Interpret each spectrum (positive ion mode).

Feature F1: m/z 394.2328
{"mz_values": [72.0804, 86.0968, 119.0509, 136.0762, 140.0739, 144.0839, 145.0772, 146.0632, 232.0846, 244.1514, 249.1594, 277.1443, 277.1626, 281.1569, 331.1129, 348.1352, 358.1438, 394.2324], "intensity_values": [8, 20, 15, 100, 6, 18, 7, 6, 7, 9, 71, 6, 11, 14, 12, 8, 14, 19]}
Ion C20H32N3O5+, likely [M+H]+ of C20H31N3O5; structure open. tR 567 s.
Peaks:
- m/z 72.0804 C4H10N+
- m/z 86.0968 C5H12N+
- m/z 136.0762 C8H10NO+
- m/z 145.0772 C9H9N2+
- m/z 249.1594 C14H21N2O2+
- m/z 277.1443 C16H21O4+
- m/z 394.2324 precursor
Candidates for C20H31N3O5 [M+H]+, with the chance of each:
- Tyr-Leu-Val, CC(C)CC(NC(=O)C(N)Cc1ccc(O)cc1)C(=O)NC(C(=O)O)C(C)C (13%)
- Tyr-Ile-Val, CCC(C)C(NC(=O)C(N)Cc1ccc(O)cc1)C(=O)NC(C(=O)O)C(C)C (9%)
- Tyr-Val-Ile, CCC(C)C(NC(=O)C(NC(=O)C(N)Cc1ccc(O)cc1)C(C)C)C(=O)O (8%)
- Leu-Tyr-Val, CC(C)CC(N)C(=O)NC(Cc1ccc(O)cc1)C(=O)NC(C(=O)O)C(C)C (5%)
- Ile-Tyr-Val, CCC(C)C(N)C(=O)NC(Cc1ccc(O)cc1)C(=O)NC(C(=O)O)C(C)C (5%)
- none of these (60%)

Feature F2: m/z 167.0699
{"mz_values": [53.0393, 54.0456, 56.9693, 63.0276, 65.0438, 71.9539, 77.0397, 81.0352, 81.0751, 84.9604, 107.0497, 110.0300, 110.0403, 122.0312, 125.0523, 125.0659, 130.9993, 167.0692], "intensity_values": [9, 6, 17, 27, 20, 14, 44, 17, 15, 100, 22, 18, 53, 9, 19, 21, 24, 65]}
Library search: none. No formula scored well. Neutral losses: C2H4O2 to 107.0497. Fragments with one fitting formula: 77.0397 C6H5+, 53.0393 C4H5+. tR 568 s.

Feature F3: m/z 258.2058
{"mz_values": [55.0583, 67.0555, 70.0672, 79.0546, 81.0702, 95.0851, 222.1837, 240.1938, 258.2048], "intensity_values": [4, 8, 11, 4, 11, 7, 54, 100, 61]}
The ion is C14H28NO3+. This scan alone may not settle the call. tR 570 s.

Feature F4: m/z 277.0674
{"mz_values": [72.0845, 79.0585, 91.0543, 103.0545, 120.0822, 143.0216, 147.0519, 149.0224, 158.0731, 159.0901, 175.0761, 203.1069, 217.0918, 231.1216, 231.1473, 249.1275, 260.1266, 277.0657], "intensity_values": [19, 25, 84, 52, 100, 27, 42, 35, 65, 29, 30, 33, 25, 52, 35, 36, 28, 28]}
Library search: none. No formula scored well. Fragments with one fitting formula: 120.0822 C8H10N+, 103.0545 C8H7+, 91.0543 C7H7+. Possible markers: 120.0822 (phenylalanine immonium), 91.0543 (benzyl or tropylium). tR 570 s.

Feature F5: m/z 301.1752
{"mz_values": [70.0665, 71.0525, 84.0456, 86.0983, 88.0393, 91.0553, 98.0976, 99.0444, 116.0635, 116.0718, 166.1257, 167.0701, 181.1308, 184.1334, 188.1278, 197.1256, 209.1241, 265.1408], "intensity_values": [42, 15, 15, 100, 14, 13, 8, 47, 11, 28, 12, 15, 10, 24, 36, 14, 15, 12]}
Tentative composition C14H25N2O5+. This spectrum alone may not be enough to confirm it. tR 571 s.

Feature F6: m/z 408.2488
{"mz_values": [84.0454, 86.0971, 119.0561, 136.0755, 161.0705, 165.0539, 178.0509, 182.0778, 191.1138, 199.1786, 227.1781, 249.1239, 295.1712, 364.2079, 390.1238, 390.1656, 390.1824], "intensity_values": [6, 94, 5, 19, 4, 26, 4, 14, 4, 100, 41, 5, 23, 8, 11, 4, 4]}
The ion is C21H34N3O5+. Class: Polypeptides. tR 571 s.
Peaks:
- m/z 84.0454 C4H6NO+
- m/z 86.0971 C5H12N+
- m/z 136.0755 C8H10NO+
- m/z 161.0705 C9H9N2O+
- m/z 165.0539 C9H9O3+
- m/z 178.0509 C9H8NO3+
- m/z 182.0778 C4H12N3O5+
- m/z 227.1781 C17H23+
- m/z 249.1239 C13H17N2O3+
- m/z 295.1712 C20H23O2+

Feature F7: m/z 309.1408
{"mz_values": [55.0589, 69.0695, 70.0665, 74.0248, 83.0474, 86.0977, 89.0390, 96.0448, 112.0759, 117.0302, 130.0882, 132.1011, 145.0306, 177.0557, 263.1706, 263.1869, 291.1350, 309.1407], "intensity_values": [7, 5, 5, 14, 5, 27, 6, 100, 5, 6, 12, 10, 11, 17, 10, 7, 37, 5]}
Ion C15H21N2O5+, likely [M+H]+ of C15H20N2O5; structure open. tR 573 s.
Peaks:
- m/z 69.0695 C5H9+
- m/z 74.0248 C2H4NO2+
- m/z 86.0977 C5H12N+
- m/z 89.0390 C7H5+
- m/z 96.0448 C5H6NO+
- m/z 112.0759 C6H10NO+
- m/z 117.0302 C3H5N2O3+
- m/z 132.1011 C6H14NO2+
- m/z 177.0557 C10H9O3+
- m/z 291.1350 C15H19N2O4+ (loss of H2O)

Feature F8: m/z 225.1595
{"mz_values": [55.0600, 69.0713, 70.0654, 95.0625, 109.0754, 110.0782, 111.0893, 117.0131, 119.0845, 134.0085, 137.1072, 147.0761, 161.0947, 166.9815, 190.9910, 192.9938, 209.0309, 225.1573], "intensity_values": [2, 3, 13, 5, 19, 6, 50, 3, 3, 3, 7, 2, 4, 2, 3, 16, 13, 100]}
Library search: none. No formula scored well. Fragments with one fitting formula: 137.1072 C8H13N2+, 70.0654 C4H8N+. Possible markers: 70.0654 (proline immonium). tR 574 s.

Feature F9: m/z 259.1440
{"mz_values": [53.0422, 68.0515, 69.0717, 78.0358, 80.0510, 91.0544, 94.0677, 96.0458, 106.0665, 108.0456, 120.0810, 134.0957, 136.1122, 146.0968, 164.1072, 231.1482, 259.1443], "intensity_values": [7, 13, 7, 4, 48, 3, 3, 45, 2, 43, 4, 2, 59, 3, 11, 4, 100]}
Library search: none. No formula scored well. Fragments with one fitting formula: 146.0968 C10H12N+, 136.1122 C9H14N+, 120.0810 C8H10N+, 108.0456 C6H6NO+. tR 574 s.

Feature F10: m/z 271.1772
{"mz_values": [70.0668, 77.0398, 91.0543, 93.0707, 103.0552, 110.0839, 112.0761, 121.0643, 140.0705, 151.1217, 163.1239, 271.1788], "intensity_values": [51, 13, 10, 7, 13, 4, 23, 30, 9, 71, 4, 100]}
The ion is C17H23N2O+. tR 574 s.

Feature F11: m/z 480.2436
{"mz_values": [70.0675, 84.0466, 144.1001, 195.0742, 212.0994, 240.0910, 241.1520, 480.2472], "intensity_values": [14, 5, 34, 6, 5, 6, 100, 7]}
Ion C22H34N5O7+, likely [M+H]+ of C22H33N5O7; structure open. tR 574 s.
Peaks:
- m/z 241.1520 C7H21N4O5+
- m/z 480.2472 precursor

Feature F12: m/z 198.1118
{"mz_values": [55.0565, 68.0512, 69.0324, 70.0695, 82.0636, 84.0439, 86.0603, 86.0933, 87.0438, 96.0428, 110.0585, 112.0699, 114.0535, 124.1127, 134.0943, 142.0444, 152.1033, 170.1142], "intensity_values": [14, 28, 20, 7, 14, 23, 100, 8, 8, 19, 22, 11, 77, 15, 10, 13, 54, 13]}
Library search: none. No formula scored well. Neutral losses: C2H2O3 to 124.1127. Fragments with one fitting formula: 124.1127 C8H14N+, 87.0438 C4H7O2+, 86.0603 C4H8NO+. tR 575 s.

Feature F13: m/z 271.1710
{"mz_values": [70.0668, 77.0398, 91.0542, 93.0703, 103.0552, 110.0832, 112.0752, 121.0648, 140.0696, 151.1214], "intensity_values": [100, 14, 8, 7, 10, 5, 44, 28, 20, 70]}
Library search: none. No formula scored well. Fragments with one fitting formula: 103.0552 C8H7+, 93.0703 C7H9+, 91.0542 C7H7+, 77.0398 C6H5+. tR 575 s.

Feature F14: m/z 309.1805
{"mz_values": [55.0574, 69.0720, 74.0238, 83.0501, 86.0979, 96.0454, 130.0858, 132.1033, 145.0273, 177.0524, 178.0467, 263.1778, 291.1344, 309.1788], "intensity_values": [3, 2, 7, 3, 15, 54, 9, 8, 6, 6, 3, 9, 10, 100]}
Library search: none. Formula candidates: C16H25N2O4+ (49% of fragment height). The first would be C16H24N2O4 as [M+H]+. If C16H25N2O4+: fragments: 145.0273 C9H5O2+, 132.1033 C6H14NO2+, 130.0858 C6H12NO2+, 96.0454 C5H6NO+, 83.0501 C5H7O+, 74.0238 C2H4NO2+. tR 575 s.

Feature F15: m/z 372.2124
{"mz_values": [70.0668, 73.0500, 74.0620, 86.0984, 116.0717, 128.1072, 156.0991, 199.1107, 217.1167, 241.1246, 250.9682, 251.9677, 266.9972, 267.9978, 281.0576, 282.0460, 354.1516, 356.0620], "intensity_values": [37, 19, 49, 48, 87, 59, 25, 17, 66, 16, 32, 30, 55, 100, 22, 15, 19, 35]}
Ion C17H30N3O6+, likely [M+H]+ of C17H29N3O6; structure open. Some main peaks are unassigned, so the spectrum may be mixed. tR 575 s.

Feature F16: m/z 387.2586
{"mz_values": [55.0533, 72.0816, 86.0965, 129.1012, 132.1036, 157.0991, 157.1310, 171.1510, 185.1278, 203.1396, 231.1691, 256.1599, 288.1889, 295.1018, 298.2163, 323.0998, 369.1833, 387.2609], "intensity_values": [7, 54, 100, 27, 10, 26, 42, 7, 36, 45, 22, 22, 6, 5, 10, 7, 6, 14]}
Ion C18H35N4O5+, likely [M+H]+ of C18H34N4O5; structure open. Class: Polypeptides. tR 575 s.
Peaks:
- m/z 55.0533 C4H7+
- m/z 72.0816 C4H10N+
- m/z 86.0965 C5H12N+
- m/z 129.1012 C6H13N2O+
- m/z 185.1278 C9H17N2O2+
- m/z 203.1396 C9H19N2O3+
- m/z 231.1691 C11H23N2O3+
- m/z 387.2609 precursor
Candidates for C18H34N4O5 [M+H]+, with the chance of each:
- CCC(C)C(N)C(=O)NC(C)C(=O)NC(C)C(=O)NC(C(=O)O)C(C)CC (5%)
- CC(C)CC(N)C(=O)NC(C)C(=O)NC(C)C(=O)NC(CC(C)C)C(=O)O (in silico) (4%)
- CC(C)CC(NC(=O)C(C)NC(=O)C(CC(C)C)NC(=O)C(C)N)C(=O)O (4%)
- none of these (87%)

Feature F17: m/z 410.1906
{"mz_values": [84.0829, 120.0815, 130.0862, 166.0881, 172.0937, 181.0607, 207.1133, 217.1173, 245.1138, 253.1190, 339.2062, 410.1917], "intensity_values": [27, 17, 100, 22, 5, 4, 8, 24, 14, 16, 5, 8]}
Ion C19H28N3O7+, likely [M+H]+ of C19H27N3O7; structure open. tR 575 s.
Peaks:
- m/z 120.0815 C8H10N+
- m/z 130.0862 C6H12NO2+
- m/z 181.0607 C8H9N2O3+
- m/z 207.1133 C11H15N2O2+
- m/z 217.1173 C9H17N2O4+
- m/z 245.1138 C10H17N2O5+
- m/z 253.1190 C12H17N2O4+
- m/z 410.1917 precursor

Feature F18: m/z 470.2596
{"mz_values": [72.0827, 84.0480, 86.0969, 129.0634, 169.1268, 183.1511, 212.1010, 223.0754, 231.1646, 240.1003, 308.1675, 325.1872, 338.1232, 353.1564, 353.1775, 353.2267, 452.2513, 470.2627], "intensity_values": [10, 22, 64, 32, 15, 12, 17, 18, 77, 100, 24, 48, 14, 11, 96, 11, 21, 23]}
Tentative composition C21H36N5O7+. tR 576 s.
Peaks:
- m/z 86.0969 C5H12N+
- m/z 223.0754 C15H11O2+
- m/z 325.1872 C15H25N4O4+
- m/z 338.1232 C16H20NO7+
- m/z 353.2267 C15H33N2O7+
- m/z 452.2513 C21H34N5O6+ (loss of H2O)
- m/z 470.2627 precursor

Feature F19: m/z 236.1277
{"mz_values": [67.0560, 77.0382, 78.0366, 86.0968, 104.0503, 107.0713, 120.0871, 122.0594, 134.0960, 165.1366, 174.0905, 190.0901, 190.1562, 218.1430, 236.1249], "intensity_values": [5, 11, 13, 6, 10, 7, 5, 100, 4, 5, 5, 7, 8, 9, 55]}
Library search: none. Formula candidates: C13H18NO3+ (46% of fragment height). The first would be C13H17NO3 as [M+H]+. If C13H18NO3+: assigned ions: 174.0905 C11H12NO+, 134.0960 C9H12N+, 122.0594 C7H8NO+, 107.0713 C4H11O3+, 104.0503 C7H6N+, 86.0968 C5H12N+, 77.0382 C6H5+. tR 576 s.

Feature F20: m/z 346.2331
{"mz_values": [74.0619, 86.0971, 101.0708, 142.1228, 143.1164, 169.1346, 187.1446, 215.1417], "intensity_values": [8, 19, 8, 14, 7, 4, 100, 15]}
Tentatively Thr-Ile-Leu, CCC(C)C(NC(=O)C(N)C(C)O)C(=O)NC(CC(C)C)C(=O)O or a related isomer (C16H31N3O5, [M+H]+). Class: Polypeptides. tR 576 s.
Peaks:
- m/z 86.0971 C5H12N+
- m/z 101.0708 C4H9N2O+
- m/z 142.1228 C8H16NO+
- m/z 169.1346 C9H17N2O+
- m/z 187.1446 C9H19N2O2+
Candidates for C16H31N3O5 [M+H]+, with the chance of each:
- Thr-Ile-Leu, CCC(C)C(NC(=O)C(N)C(C)O)C(=O)NC(CC(C)C)C(=O)O (4%)
- Thr-Ile-Ile, CCC(C)C(NC(=O)C(NC(=O)C(N)C(C)O)C(C)CC)C(=O)O (4%)
- Thr-Leu-Leu, CC(C)CC(NC(=O)C(CC(C)C)NC(=O)C(N)C(C)O)C(=O)O (4%)
- Thr-Leu-Ile, CCC(C)C(NC(=O)C(CC(C)C)NC(=O)C(N)C(C)O)C(=O)O (4%)
- none of these (84%)

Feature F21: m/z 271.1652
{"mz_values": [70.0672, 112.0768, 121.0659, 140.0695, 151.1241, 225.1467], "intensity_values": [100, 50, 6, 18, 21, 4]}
Ion C13H23N2O4+, likely [M+H]+ of C13H22N2O4; structure open. tR 577 s.

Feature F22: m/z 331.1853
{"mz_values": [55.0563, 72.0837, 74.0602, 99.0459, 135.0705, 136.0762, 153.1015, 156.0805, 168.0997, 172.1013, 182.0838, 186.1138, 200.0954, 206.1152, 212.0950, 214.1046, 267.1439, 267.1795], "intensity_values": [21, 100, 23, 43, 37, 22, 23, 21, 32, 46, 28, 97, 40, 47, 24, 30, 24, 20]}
Tentative composition C15H27N2O6+. Another ion of the same compound would help confirm this. tR 578 s.

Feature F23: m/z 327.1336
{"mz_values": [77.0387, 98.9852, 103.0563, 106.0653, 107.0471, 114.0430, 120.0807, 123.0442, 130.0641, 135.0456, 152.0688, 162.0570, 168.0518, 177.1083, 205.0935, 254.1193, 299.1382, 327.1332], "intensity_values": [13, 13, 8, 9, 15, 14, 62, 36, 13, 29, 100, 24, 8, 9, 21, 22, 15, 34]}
The ion is C18H19N2O4+. tR 579 s.

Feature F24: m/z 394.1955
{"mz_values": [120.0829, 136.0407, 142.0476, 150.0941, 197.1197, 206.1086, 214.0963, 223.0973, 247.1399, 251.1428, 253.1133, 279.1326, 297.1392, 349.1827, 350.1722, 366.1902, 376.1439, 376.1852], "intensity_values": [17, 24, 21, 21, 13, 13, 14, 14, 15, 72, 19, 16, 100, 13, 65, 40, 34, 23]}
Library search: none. No formula scored well. Neutral losses: H2O to 376.1852. tR 579 s.

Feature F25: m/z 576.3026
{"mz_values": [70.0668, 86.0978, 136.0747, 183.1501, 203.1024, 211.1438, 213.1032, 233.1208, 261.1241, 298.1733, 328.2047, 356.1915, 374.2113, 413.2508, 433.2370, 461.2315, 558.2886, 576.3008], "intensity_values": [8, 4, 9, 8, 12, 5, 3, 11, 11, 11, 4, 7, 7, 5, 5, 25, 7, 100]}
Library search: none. No formula scored well. tR 579 s.

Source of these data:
Source given for the study: vinegar
Acquired on: Agilent 5977B,  TripleTOF5600
Sample: material: commercial vinegar
Title: Comprehensive Metabolomic Comparison of Five Cereal Vinegars Using Non-Targeted and Chemical Isotope Labeling LC-MS Analysis
